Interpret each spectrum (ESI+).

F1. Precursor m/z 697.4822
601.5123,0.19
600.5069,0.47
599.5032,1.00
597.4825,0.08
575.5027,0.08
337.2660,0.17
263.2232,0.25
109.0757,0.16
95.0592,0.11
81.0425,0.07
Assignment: Likely formula C39H69O8P ([M+H]+, ion C39H70O8P+). RT 366 s.

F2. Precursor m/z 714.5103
621.4837,0.67 <C34H70O7P+ (loss of C5H3NO)>
600.5037,0.44
599.5035,1.00
576.5040,0.17
575.4994,0.25
265.2397,0.09
263.2253,0.13 <C17H29NO+•>
149.1098,0.12
137.1104,0.11
109.0771,0.12
Assignment: Best ion formula, uncertain: C39H73NO8P+. A better scan would help confirm this. Confidence 0.84. RT 367 s.

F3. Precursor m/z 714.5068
621.4797,0.42
601.5176,0.13
600.5082,0.36 <C35H71NO4P+ (loss of C4H2O4)>
599.5018,1.00
576.5012,0.10
575.5006,0.24 <C37H67O4+ (loss of C2H6NO4P)>
337.2648,0.09
263.2241,0.20 <C17H29NO+•>
133.0766,0.07
120.9411,0.09
Assignment: Best ion formula, uncertain: C39H73NO8P+. Confidence 0.78. RT 370 s.

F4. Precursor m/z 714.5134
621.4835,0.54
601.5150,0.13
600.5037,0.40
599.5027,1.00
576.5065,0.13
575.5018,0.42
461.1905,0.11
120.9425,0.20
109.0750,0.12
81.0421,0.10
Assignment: Not annotated. RT 373 s.

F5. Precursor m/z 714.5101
621.4868,0.52 <C34H70O7P+ (loss of C5H3NO)>
601.5185,0.10
600.5098,0.39 <C35H71NO4P+ (loss of C4H2O4)>
599.5025,1.00
575.5000,0.24
337.2661,0.14
263.2243,0.18 <C17H29NO+•>
154.9876,0.08
121.0784,0.08
81.0418,0.11
Assignment: Best ion formula, uncertain: C39H73NO8P+. Confidence 0.78. RT 377 s.

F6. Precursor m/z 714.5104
622.4918,0.08
621.4836,0.52 <C34H70O7P+ (loss of C5H3NO)>
601.5117,0.11
600.5082,0.47
599.5021,1.00
575.5015,0.39 <C37H67O4+ (loss of C2H6NO4P)>
337.2635,0.10
263.2225,0.20 <C14H31O4+>
123.0925,0.11
109.0776,0.11
Assignment: Best ion formula, uncertain: C39H73NO8P+. A better scan would help confirm this. Confidence 0.80. RT 378 s.

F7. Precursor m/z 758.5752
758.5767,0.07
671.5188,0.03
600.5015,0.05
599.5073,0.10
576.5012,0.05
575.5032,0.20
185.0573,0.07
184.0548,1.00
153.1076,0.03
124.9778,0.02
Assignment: Best ion formula, uncertain: C42H81NO8P+. A better scan would help confirm this. Much of the strong signal is not assigned to this ion. RT 378 s.

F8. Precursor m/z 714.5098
621.4882,0.52
601.5082,0.11
600.5079,0.34
599.5032,1.00
576.5063,0.16
575.5035,0.28 <C37H67O4+ (loss of C2H6NO4P)>
337.2669,0.15
263.2253,0.20 <C17H29NO+•>
175.1283,0.10
95.0620,0.11
Assignment: Best ion formula, uncertain: C39H73NO8P+. A better scan would help confirm this. Confidence 0.76. RT 381 s.

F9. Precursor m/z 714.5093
621.4857,0.44 <C34H70O7P+ (loss of C5H3NO)>
601.5118,0.16
600.5024,0.38
599.5013,1.00
576.5034,0.15
575.5046,0.35 <C37H67O4+ (loss of C2H6NO4P)>
337.2613,0.09
263.2235,0.24 <C17H29NO+•>
123.0930,0.10
95.0590,0.09
Assignment: Best ion formula, uncertain: C39H73NO8P+. Confidence 0.78. RT 382 s.

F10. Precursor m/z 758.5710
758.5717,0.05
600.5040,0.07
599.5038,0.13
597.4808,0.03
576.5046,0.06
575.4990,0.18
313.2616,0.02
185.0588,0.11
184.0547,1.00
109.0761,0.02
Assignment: Best ion formula, uncertain: C42H81NO8P+. A better scan would help confirm this. Much of the strong signal is not assigned to this ion. RT 383 s.

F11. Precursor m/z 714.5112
621.4879,0.68
601.5114,0.14
600.5085,0.39 <C35H71NO4P+ (loss of C4H2O4)>
599.5004,1.00
576.5054,0.12
575.4986,0.34
337.2671,0.12
263.2272,0.27
121.0801,0.09
120.9442,0.20
Assignment: Best ion formula, uncertain: C39H73NO8P+. Confidence 0.78. RT 385 s.

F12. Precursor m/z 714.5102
622.4814,0.08 <C33H69NO7P+ (loss of C6H4O)>
621.4901,0.46 <C37H68NO4P+•>
601.5092,0.06
600.5096,0.19 <C35H71NO4P+ (loss of C4H2O4)>
599.5029,1.00
575.5033,0.23 <C37H67O4+ (loss of C2H6NO4P)>
461.1999,0.08
337.2613,0.07
263.2228,0.12 <C14H31O4+>
245.2130,0.06
Assignment: Best ion formula, uncertain: C39H73NO8P+. A better scan would help confirm this. Confidence 0.76. RT 386 s.

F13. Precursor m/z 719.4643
719.4641,0.46 <C39H69NaO8P+ (precursor)>
623.4956,0.14
622.4873,0.43
621.4857,1.00 <C39H66NaO4+ (loss of H3PO4)>
601.5140,0.20
600.5084,0.35
599.5040,0.63 <C37H68NaO4+ (loss of C2HO4P)>
576.5062,0.20
575.5056,0.26 <C37H67O4+ (loss of C2H2NaO4P)>
120.9416,0.23
Assignment: Best ion formula, uncertain: C39H69NaO8P+. Confidence 0.51. RT 389 s.

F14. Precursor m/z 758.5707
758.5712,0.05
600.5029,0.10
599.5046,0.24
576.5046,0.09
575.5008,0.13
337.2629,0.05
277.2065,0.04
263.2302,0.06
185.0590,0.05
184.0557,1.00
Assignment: Best ion formula, uncertain: C42H81NO8P+. A better scan would help confirm this. Much of the strong signal is not assigned to this ion. RT 393 s.

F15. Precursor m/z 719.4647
719.4606,0.50 <C39H69NaO8P+ (precursor)>
623.4918,0.21
622.4889,0.65
621.4845,1.00 <C39H66NaO4+ (loss of H3PO4)>
601.5106,0.15
600.5084,0.36
599.5012,0.66 <C37H68NaO4+ (loss of C2HO4P)>
576.5046,0.14
575.5026,0.32
120.9418,0.26
Assignment: Best ion formula, uncertain: C39H69NaO8P+. Confidence 0.51. RT 394 s.

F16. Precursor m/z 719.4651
719.4672,0.40 <C39H69NaO8P+ (precursor)>
623.4937,0.24
622.4913,0.41
621.4855,1.00 <C39H66NaO4+ (loss of H3PO4)>
601.5082,0.25
600.5026,0.25
599.5023,0.67 <C37H68NaO4+ (loss of C2HO4P)>
575.5012,0.35
439.2196,0.11 <C21H37NaO6P+>
120.9429,0.15
Assignment: Best ion formula, uncertain: C39H69NaO8P+. Confidence 0.51. RT 397 s.

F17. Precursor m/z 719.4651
719.4633,0.37 <C39H69NaO8P+ (precursor)>
717.4517,0.10
623.4952,0.11
622.4923,0.34 <C39H67NaO4+•>
621.4846,1.00 <C39H66NaO4+ (loss of H3PO4)>
601.5134,0.18
600.5024,0.23
599.5025,0.59 <C37H68NaO4+ (loss of C2HO4P)>
575.5024,0.21
120.9427,0.23
Assignment: Best ion formula, uncertain: C39H69NaO8P+. Confidence 0.51. RT 398 s.

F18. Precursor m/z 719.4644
719.4608,0.53 <C39H69NaO8P+ (precursor)>
717.4466,0.14
623.4951,0.18
622.4900,0.41
621.4853,1.00 <C39H66NaO4+ (loss of H3PO4)>
601.5137,0.24
600.5032,0.30
599.5032,0.56 <C37H68NaO4+ (loss of C2HO4P)>
575.5029,0.30
120.9430,0.27
Assignment: Best ion formula, uncertain: C39H69NaO8P+. Confidence 0.51. RT 400 s.

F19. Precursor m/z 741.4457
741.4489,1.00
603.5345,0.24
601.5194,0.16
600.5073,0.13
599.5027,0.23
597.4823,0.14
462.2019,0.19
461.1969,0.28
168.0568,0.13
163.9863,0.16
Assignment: Unassigned. RT 411 s.

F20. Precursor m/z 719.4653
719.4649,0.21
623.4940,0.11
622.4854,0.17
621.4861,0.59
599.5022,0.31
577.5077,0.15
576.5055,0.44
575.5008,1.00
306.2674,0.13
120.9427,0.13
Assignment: Best ion formula, uncertain: C39H69NaO8P+. A better scan would help confirm this. RT 421 s.

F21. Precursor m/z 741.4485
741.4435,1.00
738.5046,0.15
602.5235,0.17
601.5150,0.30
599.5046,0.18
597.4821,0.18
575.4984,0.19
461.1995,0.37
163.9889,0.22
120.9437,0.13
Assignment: No annotation. RT 422 s.

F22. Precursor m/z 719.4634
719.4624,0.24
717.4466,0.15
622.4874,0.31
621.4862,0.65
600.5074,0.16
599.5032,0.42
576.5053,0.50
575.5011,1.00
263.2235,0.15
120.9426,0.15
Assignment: Best ion formula, uncertain: C39H69NaO8P+. A better scan would help confirm this. RT 425 s.

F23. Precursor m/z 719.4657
719.4662,0.30 <C39H69NaO8P+ (precursor)>
717.4467,0.15
622.4908,0.29
621.4858,0.70 <C39H66NaO4+ (loss of H3PO4)>
600.5050,0.24
599.5024,0.48 <C37H68NaO4+ (loss of C2HO4P)>
577.5063,0.15
576.5063,0.53
575.5043,1.00 <C37H67O4+ (loss of C2H2NaO4P)>
120.9423,0.18
Assignment: Likely formula C39H69O8P ([M+Na]+, ion C39H69NaO8P+). A better scan would help confirm this. Confidence 0.71. RT 428 s.

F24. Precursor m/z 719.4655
719.4658,0.37 <C39H69NaO8P+ (precursor)>
717.4457,0.19
623.4943,0.16
622.4865,0.24
621.4847,0.62 <C39H66NaO4+ (loss of H3PO4)>
600.5062,0.26
599.5004,0.42 <C37H68NaO4+ (loss of C2HO4P)>
577.5107,0.20
576.5057,0.58
575.5031,1.00
Assignment: Likely formula C39H69O8P ([M+Na]+, ion C39H69NaO8P+). A better scan would help confirm this. Confidence 0.75. RT 430 s.

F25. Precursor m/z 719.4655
719.4633,0.31 <C39H69NaO8P+ (precursor)>
717.4462,0.22
622.4922,0.34 <C39H67NaO4+•>
621.4854,1.00 <C39H66NaO4+ (loss of H3PO4)>
601.5176,0.23
600.5099,0.24
599.5006,0.52 <C37H68NaO4+ (loss of C2HO4P)>
576.5087,0.58
575.5045,0.97 <C37H67O4+ (loss of C2H2NaO4P)>
120.9419,0.24
Assignment: Likely formula C39H69O8P ([M+Na]+, ion C39H69NaO8P+). A better scan would help confirm this. Confidence 0.75. RT 431 s.

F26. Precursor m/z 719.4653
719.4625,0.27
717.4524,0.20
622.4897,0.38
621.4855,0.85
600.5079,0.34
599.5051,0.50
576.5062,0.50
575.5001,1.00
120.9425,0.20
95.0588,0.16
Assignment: Best ion formula, uncertain: C39H69NaO8P+. A better scan would help confirm this. RT 434 s.

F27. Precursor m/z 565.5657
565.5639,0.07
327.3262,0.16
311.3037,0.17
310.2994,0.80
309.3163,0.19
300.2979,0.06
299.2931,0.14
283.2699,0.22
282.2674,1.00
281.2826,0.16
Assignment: Ranked ion formulas (unconfirmed): C36H73N2O2+, score 0.19. RT 441 s.

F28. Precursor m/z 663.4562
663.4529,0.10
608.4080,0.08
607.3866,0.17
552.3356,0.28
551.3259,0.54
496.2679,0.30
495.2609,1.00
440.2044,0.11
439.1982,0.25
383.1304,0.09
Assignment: Best ion formula, uncertain: C42H64O4P+. Another ion of the same compound would help confirm this. Much of the strong signal is not assigned to this ion. RT 511 s.

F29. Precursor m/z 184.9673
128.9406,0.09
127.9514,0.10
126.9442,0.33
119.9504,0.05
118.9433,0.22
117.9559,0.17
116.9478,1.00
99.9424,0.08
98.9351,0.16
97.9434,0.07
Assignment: Reads as inorganic or metal-containing ion. Confidence 0.80. RT 564 s.

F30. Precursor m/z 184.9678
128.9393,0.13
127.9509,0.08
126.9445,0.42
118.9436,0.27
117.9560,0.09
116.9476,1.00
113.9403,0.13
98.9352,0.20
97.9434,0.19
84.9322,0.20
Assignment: Reads as inorganic or metal-containing ion. Confidence 0.80. RT 566 s.

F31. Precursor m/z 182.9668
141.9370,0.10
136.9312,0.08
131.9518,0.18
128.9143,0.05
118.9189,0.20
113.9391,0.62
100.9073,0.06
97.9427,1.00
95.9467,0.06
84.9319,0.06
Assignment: Reads as inorganic or metal-containing ion. Confidence 0.80. RT 579 s.

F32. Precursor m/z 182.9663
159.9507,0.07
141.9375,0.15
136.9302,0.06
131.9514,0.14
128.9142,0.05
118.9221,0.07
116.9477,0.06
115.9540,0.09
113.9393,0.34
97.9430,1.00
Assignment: Reads as inorganic or metal-containing ion. Confidence 0.80. RT 594 s.

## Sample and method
MS platform: impact HD
Run type: pooled QC
Title: Mount Pisgah Mushrooms 2019 Samples
Keywords: Mushrooms, Mount Pisgah
